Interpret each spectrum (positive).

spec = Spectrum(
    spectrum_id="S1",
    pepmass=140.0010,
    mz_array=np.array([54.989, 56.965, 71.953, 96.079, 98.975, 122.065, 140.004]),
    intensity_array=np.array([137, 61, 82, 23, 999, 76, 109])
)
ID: Reads as inorganic or metal-containing ion. Estimated probability 0.80. It comes off at 157 s.

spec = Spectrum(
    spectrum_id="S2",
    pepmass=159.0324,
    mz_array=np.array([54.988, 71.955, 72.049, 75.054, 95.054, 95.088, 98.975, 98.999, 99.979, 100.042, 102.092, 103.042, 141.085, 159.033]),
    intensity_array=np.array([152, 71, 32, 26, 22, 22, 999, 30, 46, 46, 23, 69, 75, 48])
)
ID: Reads as inorganic or metal-containing ion. Estimated probability 0.80. It comes off at 157 s.

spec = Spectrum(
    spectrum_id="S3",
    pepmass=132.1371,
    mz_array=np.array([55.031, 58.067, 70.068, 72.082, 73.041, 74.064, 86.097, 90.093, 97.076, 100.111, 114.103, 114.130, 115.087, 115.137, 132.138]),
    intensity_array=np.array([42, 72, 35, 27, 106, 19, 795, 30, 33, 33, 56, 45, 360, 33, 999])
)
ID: Ion C7H18NO+, likely [M+H]+ of C7H17NO; structure open. Estimated probability 0.84. It comes off at 168 s.
Peaks: m/z 86.097 C5H12N+ (C2H6O lost) | m/z 100.111 C6H14N+ (CH4O lost) | m/z 132.138 C7H18NO+ (precursor)

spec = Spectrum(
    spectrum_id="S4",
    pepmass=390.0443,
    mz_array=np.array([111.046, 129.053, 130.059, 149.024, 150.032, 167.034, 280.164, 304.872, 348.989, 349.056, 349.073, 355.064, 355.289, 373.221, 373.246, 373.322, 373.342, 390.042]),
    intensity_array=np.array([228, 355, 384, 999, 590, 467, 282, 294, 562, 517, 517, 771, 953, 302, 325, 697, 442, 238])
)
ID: No formula scored well. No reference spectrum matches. It comes off at 224 s.

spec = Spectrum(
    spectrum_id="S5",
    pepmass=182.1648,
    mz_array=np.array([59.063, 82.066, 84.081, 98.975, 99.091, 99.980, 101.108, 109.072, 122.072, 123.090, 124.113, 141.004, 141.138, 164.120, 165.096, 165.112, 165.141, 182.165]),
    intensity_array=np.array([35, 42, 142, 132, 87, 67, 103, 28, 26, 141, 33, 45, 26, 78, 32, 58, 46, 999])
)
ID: Ion C10H20N3+, likely [M+H]+ of C10H19N3; structure open. It comes off at 239 s.

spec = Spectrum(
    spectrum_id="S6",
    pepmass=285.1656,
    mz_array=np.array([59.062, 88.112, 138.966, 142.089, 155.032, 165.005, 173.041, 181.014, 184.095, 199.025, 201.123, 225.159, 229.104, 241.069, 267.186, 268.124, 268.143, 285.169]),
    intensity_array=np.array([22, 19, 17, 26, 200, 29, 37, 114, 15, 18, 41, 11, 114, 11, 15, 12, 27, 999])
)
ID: Mass differences fit C4H8 to 229.104. Fragments with one fitting formula: 88.112 C5H14N+. No formula scored well. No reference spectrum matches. It comes off at 257 s.

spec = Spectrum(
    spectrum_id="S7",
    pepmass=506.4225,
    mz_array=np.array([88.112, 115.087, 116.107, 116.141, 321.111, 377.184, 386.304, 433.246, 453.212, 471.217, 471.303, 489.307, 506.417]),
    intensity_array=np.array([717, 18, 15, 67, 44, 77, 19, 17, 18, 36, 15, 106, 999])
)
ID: Fragments with one fitting formula: 88.112 C5H14N+. Ranked ion formulas (unconfirmed): C31H56NO4+, score 0.13. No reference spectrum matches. It comes off at 273 s.

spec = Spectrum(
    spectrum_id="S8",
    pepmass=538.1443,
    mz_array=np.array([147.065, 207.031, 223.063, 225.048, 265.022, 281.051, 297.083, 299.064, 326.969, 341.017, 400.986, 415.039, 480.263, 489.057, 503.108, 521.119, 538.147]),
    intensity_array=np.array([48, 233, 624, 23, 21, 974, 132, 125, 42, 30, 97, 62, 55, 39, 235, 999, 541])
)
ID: Mass differences fit NH3 to 521.119, H2O + NH3 to 503.108. No formula scored well. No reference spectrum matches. It comes off at 276 s.

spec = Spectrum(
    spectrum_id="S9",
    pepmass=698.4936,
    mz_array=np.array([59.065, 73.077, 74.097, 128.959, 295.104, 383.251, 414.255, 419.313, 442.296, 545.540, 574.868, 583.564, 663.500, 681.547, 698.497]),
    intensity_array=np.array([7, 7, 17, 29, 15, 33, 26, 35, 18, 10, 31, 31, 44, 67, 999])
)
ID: Fragments with one fitting formula: 74.097 C4H12N+, 73.077 C3H9N2+. No formula scored well. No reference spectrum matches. It comes off at 300 s.

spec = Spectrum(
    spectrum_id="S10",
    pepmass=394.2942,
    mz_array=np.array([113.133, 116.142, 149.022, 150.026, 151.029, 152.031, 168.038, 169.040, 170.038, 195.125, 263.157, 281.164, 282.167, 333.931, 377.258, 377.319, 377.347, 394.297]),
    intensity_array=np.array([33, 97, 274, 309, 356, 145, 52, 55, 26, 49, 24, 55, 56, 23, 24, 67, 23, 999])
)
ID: Fragments with one fitting formula: 116.142 C7H18N+, 113.133 C8H17+. No formula scored well. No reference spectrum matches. It comes off at 311 s.

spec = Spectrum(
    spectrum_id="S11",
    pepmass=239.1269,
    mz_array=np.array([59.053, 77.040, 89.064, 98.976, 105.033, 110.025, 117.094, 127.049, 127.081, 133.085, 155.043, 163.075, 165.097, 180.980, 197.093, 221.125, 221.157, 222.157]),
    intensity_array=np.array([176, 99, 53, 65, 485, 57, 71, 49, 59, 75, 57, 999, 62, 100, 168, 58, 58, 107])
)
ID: Ranked ion formulas (unconfirmed): C13H19O4+, score 0.24. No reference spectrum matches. It comes off at 312 s.

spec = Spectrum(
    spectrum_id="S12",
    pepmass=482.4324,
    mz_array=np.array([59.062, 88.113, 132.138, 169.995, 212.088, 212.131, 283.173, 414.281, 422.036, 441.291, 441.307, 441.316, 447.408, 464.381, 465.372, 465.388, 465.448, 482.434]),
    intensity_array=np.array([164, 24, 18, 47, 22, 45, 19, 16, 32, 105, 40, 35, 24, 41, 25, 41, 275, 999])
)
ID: Fragments with one fitting formula: 132.138 C7H18NO+, 88.113 C5H14N+. No formula scored well. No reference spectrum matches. It comes off at 343 s.

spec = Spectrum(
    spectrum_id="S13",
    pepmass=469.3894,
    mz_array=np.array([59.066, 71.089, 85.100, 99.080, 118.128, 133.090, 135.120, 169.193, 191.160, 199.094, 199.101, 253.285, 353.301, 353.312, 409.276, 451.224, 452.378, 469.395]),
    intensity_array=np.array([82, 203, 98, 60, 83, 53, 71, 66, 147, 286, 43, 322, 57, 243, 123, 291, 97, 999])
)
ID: The ion is C28H53O5+. This ion alone may not settle the call. It comes off at 346 s.

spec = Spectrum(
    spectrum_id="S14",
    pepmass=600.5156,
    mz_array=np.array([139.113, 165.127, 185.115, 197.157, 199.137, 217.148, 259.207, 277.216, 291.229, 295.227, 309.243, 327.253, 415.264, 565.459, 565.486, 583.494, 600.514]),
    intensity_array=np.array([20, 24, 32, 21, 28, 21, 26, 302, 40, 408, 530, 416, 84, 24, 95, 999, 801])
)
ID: Tentative composition C35H70NO6+. Estimated probability 0.70. It comes off at 362 s.
Peaks: m/z 277.216 C18H29O2+ | m/z 291.229 C19H31O2+ | m/z 295.227 C18H31O3+ | m/z 309.243 C19H33O3+ | m/z 327.253 C19H35O4+ | m/z 565.486 C35H65O5+ (H2O + NH3 lost) | m/z 583.494 C35H67O6+ (NH3 lost) | m/z 600.514 C35H70NO6+ (precursor)

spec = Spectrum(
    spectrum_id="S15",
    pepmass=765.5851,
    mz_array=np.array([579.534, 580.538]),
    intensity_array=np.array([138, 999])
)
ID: Likely the lipid SM 37:2;O2 (C42H83N2O6P, [M+Na]+). This ion alone may not settle the call. Estimated probability 0.76. It comes off at 380 s.
Peaks: m/z 580.538 C38H71NNaO+ (C4H12NO5P lost)

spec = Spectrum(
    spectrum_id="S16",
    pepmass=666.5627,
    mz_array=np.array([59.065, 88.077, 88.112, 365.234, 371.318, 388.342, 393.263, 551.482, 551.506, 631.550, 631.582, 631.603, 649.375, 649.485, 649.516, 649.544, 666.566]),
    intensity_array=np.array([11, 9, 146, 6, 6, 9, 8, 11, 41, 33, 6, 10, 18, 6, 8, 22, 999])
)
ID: Fragments with one fitting formula: 88.112 C5H14N+. Ranked ion formulas (unconfirmed): C40H76NO6+, score 0.13. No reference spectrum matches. It comes off at 388 s.

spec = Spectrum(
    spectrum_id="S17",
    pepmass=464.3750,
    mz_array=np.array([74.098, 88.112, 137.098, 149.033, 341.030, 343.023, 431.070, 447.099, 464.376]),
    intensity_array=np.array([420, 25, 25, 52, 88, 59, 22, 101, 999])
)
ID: Tentative composition C28H50NO4+. This scan alone may not settle the call. It comes off at 394 s.

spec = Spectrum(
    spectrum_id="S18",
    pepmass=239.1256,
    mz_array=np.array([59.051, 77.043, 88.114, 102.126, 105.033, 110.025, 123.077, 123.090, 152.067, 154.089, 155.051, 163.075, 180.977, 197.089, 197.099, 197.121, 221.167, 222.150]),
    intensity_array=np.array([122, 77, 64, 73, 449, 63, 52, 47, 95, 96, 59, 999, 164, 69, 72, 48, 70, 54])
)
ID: Tentative composition C11H20NaO4+. It comes off at 398 s.

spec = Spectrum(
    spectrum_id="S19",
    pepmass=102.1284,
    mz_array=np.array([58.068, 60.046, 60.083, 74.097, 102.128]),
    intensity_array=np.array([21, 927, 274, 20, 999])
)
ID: Tentative composition C6H16N+. It comes off at 405 s.

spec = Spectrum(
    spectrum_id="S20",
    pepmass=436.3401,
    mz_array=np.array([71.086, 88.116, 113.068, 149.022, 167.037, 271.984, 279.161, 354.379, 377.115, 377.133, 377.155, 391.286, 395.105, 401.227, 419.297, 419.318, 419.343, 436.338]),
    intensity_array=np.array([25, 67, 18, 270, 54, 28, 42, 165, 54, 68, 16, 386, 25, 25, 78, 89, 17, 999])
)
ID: Ion C26H46NO4+, likely [M+NH4]+ of C26H42O4; structure open. Class: Benzene and substituted derivatives. Estimated probability 0.83. It comes off at 408 s.
Peaks: m/z 71.086 C5H11+ | m/z 149.022 C8H5O3+ | m/z 279.161 C16H23O4+ (C10H23N lost) | m/z 391.286 C24H39O4+ (C2H7N lost) | m/z 419.318 C26H43O4+ (NH3 lost) | m/z 436.338 C26H46NO4+ (precursor)

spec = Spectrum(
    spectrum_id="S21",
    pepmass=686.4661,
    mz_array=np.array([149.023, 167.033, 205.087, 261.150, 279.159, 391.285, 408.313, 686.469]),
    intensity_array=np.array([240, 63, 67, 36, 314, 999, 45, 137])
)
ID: Ranked ion formulas (unconfirmed): C40H64NO8+, score 0.13. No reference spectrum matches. It comes off at 414 s.

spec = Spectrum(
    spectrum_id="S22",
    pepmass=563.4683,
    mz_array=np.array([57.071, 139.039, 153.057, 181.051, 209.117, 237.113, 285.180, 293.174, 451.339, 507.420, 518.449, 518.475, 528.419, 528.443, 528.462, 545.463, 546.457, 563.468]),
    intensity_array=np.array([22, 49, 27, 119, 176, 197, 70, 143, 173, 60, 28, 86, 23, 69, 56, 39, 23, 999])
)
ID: Mass differences fit CH3NO to 518.449. Fragments with one fitting formula: 57.071 C4H9+. No formula scored well. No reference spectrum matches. It comes off at 426 s.

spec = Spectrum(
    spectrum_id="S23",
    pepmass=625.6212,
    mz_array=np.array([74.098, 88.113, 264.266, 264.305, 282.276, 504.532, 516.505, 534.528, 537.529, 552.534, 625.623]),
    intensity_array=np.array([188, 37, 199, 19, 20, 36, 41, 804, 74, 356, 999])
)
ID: Fragments with one fitting formula: 74.098 C4H12N+. Ranked ion formulas (unconfirmed): C39H81N2O3+, score 0.10. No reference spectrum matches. It comes off at 429 s.

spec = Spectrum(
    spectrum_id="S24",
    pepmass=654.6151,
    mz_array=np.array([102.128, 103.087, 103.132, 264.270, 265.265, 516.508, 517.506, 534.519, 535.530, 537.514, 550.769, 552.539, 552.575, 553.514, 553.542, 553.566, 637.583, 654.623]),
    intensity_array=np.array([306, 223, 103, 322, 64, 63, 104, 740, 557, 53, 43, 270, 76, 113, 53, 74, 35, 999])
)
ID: Fragments with one fitting formula: 103.087 C4H11N2O+, 102.128 C6H16N+. No formula scored well. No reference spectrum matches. It comes off at 429 s.

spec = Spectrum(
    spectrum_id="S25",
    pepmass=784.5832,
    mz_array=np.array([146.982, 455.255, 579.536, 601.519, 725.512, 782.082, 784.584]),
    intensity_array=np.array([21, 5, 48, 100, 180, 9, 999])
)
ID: Tentative composition C42H84NNaO8P+. Class: Glycerophospholipids. Estimated probability 0.63. It comes off at 431 s.
Peaks: m/z 146.982 C2H5NaO4P+ | m/z 725.512 C39H75NaO8P+ (C3H9N lost) | m/z 784.584 C42H84NNaO8P+ (precursor)

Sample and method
Sample origin: Homo sapiens
Method: reversed-phase LC-MS positive mode QTOF
Run type: standard
Material: lipid standards
Project: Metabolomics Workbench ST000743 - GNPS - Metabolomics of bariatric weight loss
